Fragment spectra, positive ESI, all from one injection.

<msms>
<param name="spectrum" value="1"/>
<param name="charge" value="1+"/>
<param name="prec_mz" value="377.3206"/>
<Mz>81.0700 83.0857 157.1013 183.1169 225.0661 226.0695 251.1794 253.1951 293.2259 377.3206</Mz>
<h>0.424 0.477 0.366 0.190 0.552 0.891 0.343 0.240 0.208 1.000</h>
<annotation>"C6H9+" "C6H11+" "C12H13+" "C14H15+" "" "" "C19H23+" "C19H25+" "C22H29+" "precursor"</annotation>
</msms>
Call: Ion formula C28H41+; adduct and structure open. Likely class: Steroids and steroid derivatives. Retention 12.1 min.
Ranked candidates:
  CC(C)C(C)C=CC(C)C1CCC2C3=CC=C4C=CCCC4(C)C3=CCC21C as [M+H]+, p=0.10
  1alpha-hydroxyvitamin D2, C=C1C(=CC=C2CCCC3(C)C2CCC3C(C)C=CC(C)C(C)C)CC(O)CC1O as [M+H-2H2O]+, p=0.03
  not listed, p=0.87

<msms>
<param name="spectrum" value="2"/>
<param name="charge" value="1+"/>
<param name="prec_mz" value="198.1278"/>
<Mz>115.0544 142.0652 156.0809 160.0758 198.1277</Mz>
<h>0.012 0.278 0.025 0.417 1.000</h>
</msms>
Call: Ion formula C14H16N+; adduct and structure open. Retention 13.0 min.

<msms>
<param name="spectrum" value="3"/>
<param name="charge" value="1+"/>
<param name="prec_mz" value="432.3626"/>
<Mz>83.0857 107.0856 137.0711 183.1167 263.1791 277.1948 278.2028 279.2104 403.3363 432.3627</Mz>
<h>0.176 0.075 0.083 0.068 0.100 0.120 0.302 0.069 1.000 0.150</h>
<annotation>"C6H11+" "C8H11+" "" "C14H15+" "C20H23+" "C21H25+" "C21H26+•" "C21H27+" "C30H43+" "precursor"</annotation>
</msms>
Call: Tentative composition C31H46N+. Another ion of the same compound would help confirm this. Retention 12.1 min.

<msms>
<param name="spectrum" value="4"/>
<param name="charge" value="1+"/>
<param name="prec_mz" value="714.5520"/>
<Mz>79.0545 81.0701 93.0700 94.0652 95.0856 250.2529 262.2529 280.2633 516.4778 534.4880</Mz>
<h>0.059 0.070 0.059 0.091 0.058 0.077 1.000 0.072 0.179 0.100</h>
<annotation>"C6H7+" "C6H9+" "C7H9+" "C6H8N+" "C7H11+" "C17H32N+" "C18H32N+" "C18H34NO+" "C34H62NO2+" "C34H64NO3+"</annotation>
</msms>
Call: A weak lead: HexCer 34:2;O3, C40H75NO9, [M+H]+. Retention 12.2 min.

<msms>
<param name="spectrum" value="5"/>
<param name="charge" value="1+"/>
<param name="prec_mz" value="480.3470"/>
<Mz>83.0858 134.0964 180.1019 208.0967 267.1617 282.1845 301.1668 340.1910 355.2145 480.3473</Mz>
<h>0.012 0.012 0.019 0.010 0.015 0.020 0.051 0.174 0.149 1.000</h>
<annotation>"C6H11+" "C9H12N+" "C10H14NO2+" "C11H14NO3+" "" "C19H24NO+" "C18H23NO3+•" "C21H26NO3+" "C22H29NO3+•" "precursor"</annotation>
</msms>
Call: Tentative composition C31H46NO3+. Retention 12.3 min.

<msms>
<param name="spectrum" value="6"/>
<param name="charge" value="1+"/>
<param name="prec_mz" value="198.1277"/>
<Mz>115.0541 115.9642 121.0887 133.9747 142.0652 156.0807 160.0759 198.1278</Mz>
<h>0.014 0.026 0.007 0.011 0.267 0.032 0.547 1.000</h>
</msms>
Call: Ion formula C14H16N+; adduct and structure open. Retention 12.5 min.

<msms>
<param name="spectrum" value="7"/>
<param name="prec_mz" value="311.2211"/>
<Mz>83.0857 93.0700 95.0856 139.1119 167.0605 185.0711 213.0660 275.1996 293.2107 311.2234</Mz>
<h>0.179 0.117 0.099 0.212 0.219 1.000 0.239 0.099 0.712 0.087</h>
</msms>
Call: Ion C18H31O4+, likely [M+H]+ of C18H30O4; structure open. Much of the strong signal is not assigned to this ion. Retention 11.9 min.

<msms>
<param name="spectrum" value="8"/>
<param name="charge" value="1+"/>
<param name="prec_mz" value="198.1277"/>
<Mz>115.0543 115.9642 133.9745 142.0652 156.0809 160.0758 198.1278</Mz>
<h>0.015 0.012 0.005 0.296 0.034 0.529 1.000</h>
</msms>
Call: Ion formula C14H16N+; adduct and structure open. Retention 12.0 min.

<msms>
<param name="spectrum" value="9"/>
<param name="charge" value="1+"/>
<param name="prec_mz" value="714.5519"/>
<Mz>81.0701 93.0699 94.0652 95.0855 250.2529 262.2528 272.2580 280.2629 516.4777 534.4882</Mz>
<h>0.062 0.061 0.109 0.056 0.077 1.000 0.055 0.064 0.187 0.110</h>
<annotation>"C6H9+" "C7H9+" "C6H8N+" "C7H11+" "C17H32N+" "C18H32N+" "C16H34NO2+" "C18H34NO+" "C34H62NO2+" "C34H64NO3+"</annotation>
</msms>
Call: A weak lead: HexCer 34:2;O3, C40H75NO9, [M+H]+. Retention 13.2 min.

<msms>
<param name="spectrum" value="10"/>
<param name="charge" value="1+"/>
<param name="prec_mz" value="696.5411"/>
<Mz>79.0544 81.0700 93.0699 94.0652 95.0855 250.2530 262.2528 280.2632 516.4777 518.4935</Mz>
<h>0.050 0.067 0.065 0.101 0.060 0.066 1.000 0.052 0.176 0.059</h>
<annotation>"C6H7+" "C6H9+" "C7H9+" "C6H8N+" "C7H11+" "C17H32N+" "C18H32N+" "C18H34NO+" "C34H62NO2+" "C34H64NO2+"</annotation>
</msms>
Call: A weak lead: HexCer 34:3;O2, C40H73NO8, [M+H]+. Retention 11.9 min.

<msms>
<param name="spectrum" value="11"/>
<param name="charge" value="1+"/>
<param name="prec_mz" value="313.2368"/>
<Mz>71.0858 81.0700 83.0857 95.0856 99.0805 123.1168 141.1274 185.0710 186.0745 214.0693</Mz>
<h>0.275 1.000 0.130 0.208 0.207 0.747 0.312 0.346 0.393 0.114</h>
<annotation>"C5H11+" "C6H9+" "C6H11+" "C7H11+" "C6H11O+" "C9H15+" "C9H17O+" "" "" ""</annotation>
</msms>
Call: Ion C18H33O4+, likely [M+H]+ of C18H32O4; structure open. Retention 12.0 min.

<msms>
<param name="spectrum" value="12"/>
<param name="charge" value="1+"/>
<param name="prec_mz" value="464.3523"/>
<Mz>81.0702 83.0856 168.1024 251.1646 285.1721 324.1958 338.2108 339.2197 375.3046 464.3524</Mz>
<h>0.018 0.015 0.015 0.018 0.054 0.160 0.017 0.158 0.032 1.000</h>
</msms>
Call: Ranked ion formulas (unconfirmed): C31H46NO2+, score 0.85. The first would be C31H45NO2 as [M+H]+. If C31H46NO2+: fragment formulas: 375.3046 C28H39+, 338.2108 C22H28NO2+, 324.1958 C21H26NO2+, 168.1024 C9H14NO2+, 83.0856 C6H11+, 81.0702 C6H9+. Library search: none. Retention 13.1 min.

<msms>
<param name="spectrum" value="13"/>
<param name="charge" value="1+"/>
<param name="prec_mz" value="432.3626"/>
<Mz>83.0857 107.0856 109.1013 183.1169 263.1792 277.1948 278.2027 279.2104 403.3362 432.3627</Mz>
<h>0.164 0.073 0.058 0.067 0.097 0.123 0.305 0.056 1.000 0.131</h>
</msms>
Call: Ranked ion formulas (unconfirmed): C31H46N+, score 0.88. If C31H46N+: main product ions: 403.3362 C30H43+, 279.2104 C21H27+, 277.1948 C21H25+, 263.1792 C20H23+, 183.1169 C14H15+, 109.1013 C8H13+, 107.0856 C8H11+, 83.0857 C6H11+. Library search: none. Retention 12.0 min.

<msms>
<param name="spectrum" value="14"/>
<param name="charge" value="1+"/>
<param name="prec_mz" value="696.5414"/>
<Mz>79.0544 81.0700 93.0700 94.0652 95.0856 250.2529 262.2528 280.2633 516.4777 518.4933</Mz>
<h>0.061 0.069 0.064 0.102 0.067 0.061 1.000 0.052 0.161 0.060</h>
<annotation>"C6H7+" "C6H9+" "C7H9+" "C6H8N+" "C7H11+" "C17H32N+" "C18H32N+" "C18H34NO+" "C34H62NO2+" "C34H64NO2+"</annotation>
</msms>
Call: A weak lead: HexCer 34:3;O2, C40H73NO8, [M+H]+. Retention 12.7 min.

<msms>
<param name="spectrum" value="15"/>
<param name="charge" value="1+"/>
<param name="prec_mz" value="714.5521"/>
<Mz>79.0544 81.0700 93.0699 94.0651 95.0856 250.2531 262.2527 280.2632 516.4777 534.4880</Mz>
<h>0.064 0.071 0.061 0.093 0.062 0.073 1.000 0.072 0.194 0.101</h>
<annotation>"C6H7+" "C6H9+" "C7H9+" "C6H8N+" "C7H11+" "C17H32N+" "C18H32N+" "C18H34NO+" "C34H62NO2+" "C34H64NO3+"</annotation>
</msms>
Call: A weak lead: HexCer 34:2;O3, C40H75NO9, [M+H]+. Retention 12.3 min.

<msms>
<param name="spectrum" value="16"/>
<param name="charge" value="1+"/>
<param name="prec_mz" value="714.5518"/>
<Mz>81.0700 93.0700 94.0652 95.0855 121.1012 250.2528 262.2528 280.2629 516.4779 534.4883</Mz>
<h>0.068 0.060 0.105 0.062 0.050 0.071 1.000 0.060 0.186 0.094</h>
<annotation>"C6H9+" "C7H9+" "C6H8N+" "C7H11+" "C9H13+" "C17H32N+" "C18H32N+" "C18H34NO+" "C34H62NO2+" "C34H64NO3+"</annotation>
</msms>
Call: A weak lead: HexCer 34:2;O3, C40H75NO9, [M+H]+. Retention 13.4 min.

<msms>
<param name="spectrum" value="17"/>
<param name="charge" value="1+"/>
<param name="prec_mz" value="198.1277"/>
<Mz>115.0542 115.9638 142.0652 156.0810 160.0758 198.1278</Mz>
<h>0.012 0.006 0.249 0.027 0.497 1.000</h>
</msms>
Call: Ion formula C14H16N+; adduct and structure open. Retention 13.5 min.

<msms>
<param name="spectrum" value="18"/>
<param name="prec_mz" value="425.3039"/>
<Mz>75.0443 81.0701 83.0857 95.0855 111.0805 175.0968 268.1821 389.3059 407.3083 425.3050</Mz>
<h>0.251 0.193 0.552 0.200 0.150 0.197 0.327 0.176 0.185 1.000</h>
<annotation>"C3H7O2+" "C6H9+" "C6H11+" "C7H11+" "C7H11O+" "" "C19H24O+•" "" "" "precursor"</annotation>
</msms>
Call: Ion C28H41O3+, likely [M+H]+ of C28H40O3; structure open. Likely class: Steroids and steroid derivatives. Retention 13.1 min.
Ranked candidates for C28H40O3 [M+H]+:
  CC(C=CC(C)C(C)(O)CO)C1CCC2=C3C=CC4=CC(=O)CCC4(C)C3CCC21C (in silico), p=0.13
  not listed, p=0.87

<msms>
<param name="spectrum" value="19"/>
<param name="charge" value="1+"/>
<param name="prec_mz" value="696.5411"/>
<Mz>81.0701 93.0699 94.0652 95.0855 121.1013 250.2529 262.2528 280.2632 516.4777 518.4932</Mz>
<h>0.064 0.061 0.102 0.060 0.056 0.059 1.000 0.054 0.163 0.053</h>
<annotation>"C6H9+" "C7H9+" "C6H8N+" "C7H11+" "C9H13+" "C17H32N+" "C18H32N+" "C18H34NO+" "C34H62NO2+" "C34H64NO2+"</annotation>
</msms>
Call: A weak lead: HexCer 34:3;O2, C40H73NO8, [M+H]+. Retention 13.1 min.

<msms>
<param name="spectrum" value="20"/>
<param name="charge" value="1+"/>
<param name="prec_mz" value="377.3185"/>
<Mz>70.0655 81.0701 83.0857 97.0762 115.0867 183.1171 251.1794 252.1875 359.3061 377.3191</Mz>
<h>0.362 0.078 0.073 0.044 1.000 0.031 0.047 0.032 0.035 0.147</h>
<annotation>"C4H8N+" "C6H9+" "C6H11+" "C5H9N2+" "C5H11N2O+" "" "" "" "" "precursor"</annotation>
</msms>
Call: Tentative composition C23H41N2O2+. Likely class: Carboxylic acids and derivatives. Retention 13.5 min.

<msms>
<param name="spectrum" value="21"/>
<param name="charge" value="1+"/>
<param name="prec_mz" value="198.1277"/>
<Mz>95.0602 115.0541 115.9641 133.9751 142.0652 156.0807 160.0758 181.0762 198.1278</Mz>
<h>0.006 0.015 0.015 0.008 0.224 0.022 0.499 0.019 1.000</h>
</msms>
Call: Ion formula C14H16N+; adduct and structure open. Retention 12.7 min.

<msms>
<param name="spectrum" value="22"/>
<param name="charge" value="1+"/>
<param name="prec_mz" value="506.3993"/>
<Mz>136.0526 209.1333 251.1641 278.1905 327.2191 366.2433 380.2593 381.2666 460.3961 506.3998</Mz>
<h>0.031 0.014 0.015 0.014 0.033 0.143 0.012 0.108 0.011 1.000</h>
<annotation>"C8H8O2+•" "C16H17+" "" "C20H24N+" "C21H29NO2+•" "C24H32NO2+" "C25H34NO2+" "C25H35NO2+•" "C33H50N+" "precursor"</annotation>
</msms>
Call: Tentative composition C34H52NO2+. Retention 13.5 min.

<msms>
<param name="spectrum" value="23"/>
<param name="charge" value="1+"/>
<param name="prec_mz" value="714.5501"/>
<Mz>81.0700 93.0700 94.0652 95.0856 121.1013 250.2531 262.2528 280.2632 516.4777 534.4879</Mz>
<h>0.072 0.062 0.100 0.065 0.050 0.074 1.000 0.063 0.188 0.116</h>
<annotation>"C6H9+" "C7H9+" "C6H8N+" "C7H11+" "C9H13+" "C17H32N+" "C18H32N+" "C18H34NO+" "C34H62NO2+" "C34H64NO3+"</annotation>
</msms>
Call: A weak lead: HexCer 34:2;O3, C40H75NO9, [M+H]+. Retention 12.2 min.

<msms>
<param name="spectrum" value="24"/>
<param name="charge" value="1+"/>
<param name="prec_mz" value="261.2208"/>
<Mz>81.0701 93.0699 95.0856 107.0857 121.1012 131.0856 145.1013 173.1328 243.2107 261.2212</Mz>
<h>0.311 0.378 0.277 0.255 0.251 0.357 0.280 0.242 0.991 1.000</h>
<annotation>"C6H9+" "C7H9+" "C7H11+" "C8H11+" "C9H13+" "C10H11+" "C11H13+" "C13H17+" "C18H27+" "precursor"</annotation>
</msms>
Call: A weak lead: FA 18:3, C18H30O2, [M+H-H2O]+. Retention 12.2 min.

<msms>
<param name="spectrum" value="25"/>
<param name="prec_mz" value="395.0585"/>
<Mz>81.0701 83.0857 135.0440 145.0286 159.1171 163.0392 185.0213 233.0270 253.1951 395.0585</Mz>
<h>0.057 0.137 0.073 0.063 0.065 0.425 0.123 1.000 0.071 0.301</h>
<annotation>"C6H9+" "C6H11+" "C8H7O2+" "C9H5O2+" "" "C9H7O3+" "C9H6NaO3+" "C6H10NaO8+" "" "precursor"</annotation>
</msms>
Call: [M+Na]+ of C15H16O11; a weak lead is 2-O-caffeoylglucaric acid, O=C(C=Cc1ccc(O)c(O)c1)OC(C(=O)O)C(O)C(O)C(O)C(=O)O or something close to it. Likely class: Organooxygen compounds. Retention 11.8 min.
Ranked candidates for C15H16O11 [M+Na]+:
  2-O-caffeoylglucaric acid, O=C(C=Cc1ccc(O)c(O)c1)OC(C(=O)O)C(O)C(O)C(O)C(=O)O, p=0.38
  O=C(C=Cc1ccc(O)c(O)c1)OC(=O)C(O)C(O)C(O)C(O)C(=O)O, p=0.04
  not listed, p=0.58

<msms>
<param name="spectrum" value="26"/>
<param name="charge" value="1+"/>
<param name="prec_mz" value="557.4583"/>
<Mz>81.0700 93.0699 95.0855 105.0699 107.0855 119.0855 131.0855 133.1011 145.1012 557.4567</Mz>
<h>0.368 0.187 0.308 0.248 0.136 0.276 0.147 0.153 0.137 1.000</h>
<annotation>"C6H9+" "C7H9+" "C7H11+" "C8H9+" "C8H11+" "C9H11+" "C10H11+" "C10H13+" "C11H13+" "precursor"</annotation>
</msms>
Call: Tentative composition C36H61O4+. Retention 12.2 min.

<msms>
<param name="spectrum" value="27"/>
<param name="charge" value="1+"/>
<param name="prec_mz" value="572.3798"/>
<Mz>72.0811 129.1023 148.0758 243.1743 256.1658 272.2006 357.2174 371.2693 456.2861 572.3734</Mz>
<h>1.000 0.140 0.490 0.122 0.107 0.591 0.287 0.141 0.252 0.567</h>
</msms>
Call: Fragments with one fitting formula: 129.1023 C6H13N2O+, 72.0811 C4H10N+. Ranked ion formulas (unconfirmed): C31H50N5O5+, score 0.21. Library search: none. Retention 12.2 min.

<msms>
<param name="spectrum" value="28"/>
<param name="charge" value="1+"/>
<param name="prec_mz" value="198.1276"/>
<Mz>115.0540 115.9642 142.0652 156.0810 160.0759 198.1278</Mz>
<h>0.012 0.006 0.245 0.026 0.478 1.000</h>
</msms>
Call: Ion formula C14H16N+; adduct and structure open. Retention 13.3 min.

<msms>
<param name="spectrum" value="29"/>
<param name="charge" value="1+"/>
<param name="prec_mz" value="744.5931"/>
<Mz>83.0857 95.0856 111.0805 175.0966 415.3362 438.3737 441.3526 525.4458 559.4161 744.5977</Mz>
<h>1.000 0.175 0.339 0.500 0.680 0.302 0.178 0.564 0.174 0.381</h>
<annotation>"C6H11+" "C7H11+" "C7H11O+" "C8H15O4+" "C31H43+" "C30H48NO+" "C33H45+" "C39H57+" "C38H55O3+" "precursor"</annotation>
</msms>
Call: Tentative composition C49H78NO4+. Retention 12.9 min.

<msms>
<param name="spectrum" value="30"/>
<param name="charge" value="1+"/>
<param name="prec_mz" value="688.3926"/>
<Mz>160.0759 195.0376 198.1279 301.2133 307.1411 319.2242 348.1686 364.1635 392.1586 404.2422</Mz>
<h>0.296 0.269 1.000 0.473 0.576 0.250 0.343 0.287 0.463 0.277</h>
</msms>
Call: No formula scored well. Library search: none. Retention 13.4 min.

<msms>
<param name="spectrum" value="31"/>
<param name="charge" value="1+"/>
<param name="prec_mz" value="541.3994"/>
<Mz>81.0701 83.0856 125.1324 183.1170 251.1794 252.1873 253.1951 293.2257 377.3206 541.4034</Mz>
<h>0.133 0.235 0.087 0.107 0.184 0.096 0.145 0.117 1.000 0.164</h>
<annotation>"C6H9+" "C6H11+" "C9H17+" "C14H15+" "C19H23+" "" "C19H25+" "C22H29+" "C28H41+" "precursor"</annotation>
</msms>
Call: Tentative composition C33H53N2O4+. Retention 13.3 min.

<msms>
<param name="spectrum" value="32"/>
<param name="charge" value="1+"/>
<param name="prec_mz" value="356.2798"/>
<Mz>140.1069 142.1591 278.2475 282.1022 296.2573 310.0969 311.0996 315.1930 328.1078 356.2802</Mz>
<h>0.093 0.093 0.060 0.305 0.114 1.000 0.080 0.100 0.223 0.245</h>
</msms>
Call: Tentative composition C20H38NO4+. This scan alone may not settle the call. Much of the strong signal is not assigned to this ion. Retention 12.1 min.

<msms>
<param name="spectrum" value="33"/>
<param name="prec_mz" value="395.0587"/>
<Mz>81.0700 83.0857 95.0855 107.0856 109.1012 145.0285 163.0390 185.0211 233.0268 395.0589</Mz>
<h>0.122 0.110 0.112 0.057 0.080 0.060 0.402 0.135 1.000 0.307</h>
<annotation>"C6H9+" "C6H11+" "C7H11+" "C8H11+" "C8H13+" "C9H5O2+" "C9H7O3+" "C9H6NaO3+" "C6H10NaO8+" "precursor"</annotation>
</msms>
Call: [M+Na]+ of C15H16O11; a weak lead is 2-O-caffeoylglucaric acid, O=C(C=Cc1ccc(O)c(O)c1)OC(C(=O)O)C(O)C(O)C(O)C(=O)O or something close to it. Likely class: Organooxygen compounds. Retention 12.0 min.
Ranked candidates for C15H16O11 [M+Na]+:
  2-O-caffeoylglucaric acid, O=C(C=Cc1ccc(O)c(O)c1)OC(C(=O)O)C(O)C(O)C(O)C(=O)O, p=0.37
  O=C(C=Cc1ccc(O)c(O)c1)OC(=O)C(O)C(O)C(O)C(O)C(=O)O, p=0.04
  not listed, p=0.59

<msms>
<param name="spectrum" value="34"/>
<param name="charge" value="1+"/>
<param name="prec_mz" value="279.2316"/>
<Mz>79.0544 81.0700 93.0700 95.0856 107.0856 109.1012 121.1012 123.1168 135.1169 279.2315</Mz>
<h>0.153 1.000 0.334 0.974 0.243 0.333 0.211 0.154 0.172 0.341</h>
<annotation>"C6H7+" "C6H9+" "C7H9+" "C7H11+" "C8H11+" "C8H13+" "C9H13+" "C9H15+" "C10H15+" "precursor"</annotation>
</msms>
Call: Likely the lipid FA 18:3 (C18H30O2, [M+H]+). Retention 12.4 min.

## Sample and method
Organism: Ampelomyces
MS platform: Q Exactive
Run details: extract: methanol-water (1:1); time: 24 h; method: Scherzo column, positive ESI, Q Exactive; material: fungal Mycelia
Study: Tomato Endophyte Positive Mode
Tags: Tomato, Endophyte
